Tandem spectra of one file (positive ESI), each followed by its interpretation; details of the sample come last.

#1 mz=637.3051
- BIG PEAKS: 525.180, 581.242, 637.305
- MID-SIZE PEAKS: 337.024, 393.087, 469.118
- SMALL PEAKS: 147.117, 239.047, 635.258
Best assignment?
Best ion formula, uncertain: C33H51O8P2+. This ion alone may not settle the call. Confidence 0.76. Retention time: 2.7 min.
Fragment ions: 637.305 C33H51O8P2+ precursor; 581.242 C29H43O8P2+ (loss of C4H8); 525.180 C25H35O8P2+ (loss of C8H16); 469.118 C21H27O8P2+ (loss of C12H24); 393.087 C15H23O8P2+

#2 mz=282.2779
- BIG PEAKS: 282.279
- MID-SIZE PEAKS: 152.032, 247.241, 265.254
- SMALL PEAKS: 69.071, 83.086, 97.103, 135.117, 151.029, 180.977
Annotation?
Probably FA 18:1 amide, C18H35NO, as [M+H]+. Retention time: 2.8 min.

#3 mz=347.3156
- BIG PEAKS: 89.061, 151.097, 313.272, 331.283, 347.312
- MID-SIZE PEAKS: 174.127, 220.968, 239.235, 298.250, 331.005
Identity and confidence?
Tentatively 2-[2-(2-tetradecoxyethoxy)ethoxy]ethanol, CCCCCCCCCCCCCCOCCOCCOCCO or a related isomer (C20H42O4, [M+H]+). Confidence 0.50. Retention time: 2.8 min.
Fragment ions: 347.312 C20H43O4+ precursor; 331.283 C19H39O4+ (loss of CH4); 313.272 C19H37O3+ (loss of CH6O); 151.097 C6H15O4+ (loss of C14H28)
Ranked candidates for C20H42O4 [M+H]+: 2-[2-(2-tetradecoxyethoxy)ethoxy]ethanol, CCCCCCCCCCCCCCOCCOCCOCCO (0.40); 1-[2-[2-(2-hexoxyethoxy)ethoxy]ethoxy]octane, CCCCCCCCOCCOCCOCCOCCCCCC (0.04); 2-[2-(2-tetradecan-7-yloxyethoxy)ethoxy]ethanol, CCCCCCCC(CCCCCC)OCCOCCOCCO (0.04); 2-[2-(2-tetradecan-2-yloxyethoxy)ethoxy]ethanol, CCCCCCCCCCCCC(C)OCCOCCOCCO (0.04); 1-[2-[2-(2-butoxyethoxy)ethoxy]ethoxy]decane, CCCCCCCCCCOCCOCCOCCOCCCC (0.03); other (0.45)

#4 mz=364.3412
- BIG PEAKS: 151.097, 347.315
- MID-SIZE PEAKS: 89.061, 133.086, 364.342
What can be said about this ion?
Likely 2-[2-(2-tetradecoxyethoxy)ethoxy]ethanol, CCCCCCCCCCCCCCOCCOCCOCCO or a close isomer (C20H42O4, [M+NH4]+). Confidence 0.72. Retention time: 2.8 min.
Fragment ions: 364.342 C20H46NO4+ precursor; 347.315 C20H43O4+ (loss of NH3); 151.097 C6H15O4+
Ranked candidates for C20H42O4 [M+NH4]+: 2-[2-(2-tetradecoxyethoxy)ethoxy]ethanol, CCCCCCCCCCCCCCOCCOCCOCCO (0.72); other (0.28)

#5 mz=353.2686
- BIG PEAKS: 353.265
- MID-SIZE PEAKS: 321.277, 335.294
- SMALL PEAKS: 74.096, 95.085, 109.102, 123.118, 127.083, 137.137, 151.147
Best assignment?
Best ion formula, uncertain: C21H37O4+. Retention time: 2.9 min.

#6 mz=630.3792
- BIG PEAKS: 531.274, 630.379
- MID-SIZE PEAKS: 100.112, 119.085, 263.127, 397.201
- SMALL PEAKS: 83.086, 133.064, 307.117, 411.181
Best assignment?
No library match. Tentative formulas, best first: C39H52NO6+ (score 0.14, explains 100%). By mass alone: 119.085 C9H11+, 100.112 C6H14N+. Retention time: 2.9 min.

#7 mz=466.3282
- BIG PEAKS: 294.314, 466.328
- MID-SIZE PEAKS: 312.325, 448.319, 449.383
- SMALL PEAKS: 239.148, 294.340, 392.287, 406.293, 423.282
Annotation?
Probably LPE O-18:1, C23H48NO6P, as [M+H]+. A better scan would help confirm this. Confidence 0.75. Retention time: 2.9 min.
Fragment ions: 466.328 C23H49NO6P+ precursor; 448.319 C23H47NO5P+ (loss of H2O); 312.325 C20H42NO+ (loss of C3H7O5P); 294.314 C20H40N+ (loss of C3H9O6P)

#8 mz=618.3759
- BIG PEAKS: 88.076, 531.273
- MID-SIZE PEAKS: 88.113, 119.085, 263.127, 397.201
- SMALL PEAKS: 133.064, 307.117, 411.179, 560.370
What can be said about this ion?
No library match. Tentative formulas, best first: C31H57NO9P+ (score 0.16, explains 100%). By mass alone: 119.085 C9H11+, 88.113 C5H14N+, 88.076 C4H10NO+. Retention time: 2.9 min.

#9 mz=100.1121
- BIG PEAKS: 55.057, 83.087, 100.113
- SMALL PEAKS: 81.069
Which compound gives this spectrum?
Composition C6H14N+; not identified further. Much of the strong signal is not assigned to this ion. Retention time: 2.9 min.

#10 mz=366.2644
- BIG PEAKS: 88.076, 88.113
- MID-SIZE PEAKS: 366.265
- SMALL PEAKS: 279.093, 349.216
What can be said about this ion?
Best ion formula, uncertain: C21H36NO4+. Confidence 0.85. Retention time: 2.9 min.
Fragment ions: 366.265 C21H36NO4+ precursor; 88.113 C5H14N+; 88.076 C4H10NO+

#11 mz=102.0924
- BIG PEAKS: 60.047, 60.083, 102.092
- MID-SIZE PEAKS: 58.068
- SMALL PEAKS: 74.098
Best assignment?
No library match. No formula scored well. Neutral losses: C2H2O to 60.083, C3H6 to 60.047. Retention time: 3.0 min.

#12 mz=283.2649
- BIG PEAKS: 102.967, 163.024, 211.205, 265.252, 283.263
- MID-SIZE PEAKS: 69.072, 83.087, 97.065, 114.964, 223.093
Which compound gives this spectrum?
Best ion formula, uncertain: C18H35O2+. A better scan would help confirm this. Retention time: 3.0 min.

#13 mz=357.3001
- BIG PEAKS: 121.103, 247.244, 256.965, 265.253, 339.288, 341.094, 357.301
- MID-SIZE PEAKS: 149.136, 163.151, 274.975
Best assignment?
Composition C21H41O4+; not identified further. A better scan would help confirm this. Retention time: 3.0 min.

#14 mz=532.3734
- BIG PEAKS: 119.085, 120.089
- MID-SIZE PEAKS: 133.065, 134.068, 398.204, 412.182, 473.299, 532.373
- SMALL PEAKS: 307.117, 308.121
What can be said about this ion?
Tentatively the lipid LPC O-18:0 (C26H56NO6P, [M+Na]+). This ion alone may not settle the call. Confidence 0.54. Retention time: 3.0 min.
Fragment ions: 532.373 C26H56NNaO6P+ precursor; 473.299 C23H47NaO6P+ (loss of C3H9N); 308.121 C10H24NNaO6P+; 133.065 C9H9O+; 119.085 C9H11+

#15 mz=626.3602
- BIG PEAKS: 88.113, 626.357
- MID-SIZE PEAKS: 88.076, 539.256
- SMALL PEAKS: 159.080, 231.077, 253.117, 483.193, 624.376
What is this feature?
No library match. No formula scored well. By mass alone: 88.113 C5H14N+, 88.076 C4H10NO+. Retention time: 3.0 min.

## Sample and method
Source: Ovis aries
Treatment: gestational BPA
Material: plasma
Dose: low
Data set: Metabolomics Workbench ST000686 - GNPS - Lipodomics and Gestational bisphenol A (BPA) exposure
